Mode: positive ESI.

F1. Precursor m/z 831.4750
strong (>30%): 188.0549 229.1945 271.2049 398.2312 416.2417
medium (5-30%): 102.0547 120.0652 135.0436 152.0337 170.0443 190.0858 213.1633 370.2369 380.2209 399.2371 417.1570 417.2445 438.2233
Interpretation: Best ion formula, uncertain: C48H67N2O10+. Another ion of the same compound would help confirm this. Estimated probability 0.84. It comes off at 5.3 min.
Peak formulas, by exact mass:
  102.0547 C4H8NO2+
  120.0652 C4H10NO3+
  135.0436 C8H7O2+
  152.0337 C7H6NO3+
  170.0443 C7H8NO4+
  188.0549 C7H10NO5+
  190.0858 C11H12NO2+
  213.1633 C16H21+
  229.1945 C17H25+
  271.2049 C19H27O+
  370.2369 C23H32NO3+
  380.2209 C24H30NO3+
  398.2312 C24H32NO4+
  416.2417 C24H34NO5+
  417.1570 C25H23NO5+•
  438.2233 C23H34O8+•

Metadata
Organism or sample type: Alternaria
MS platform: Q Exactive
Time: 3 weeks
Extract: ethyl acetate
Method: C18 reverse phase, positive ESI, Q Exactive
Material: fungal culture extract
Study: Chemical and Genetic Fungal Diversity
Keywords: LCMS, ALTERNARIA
MassIVE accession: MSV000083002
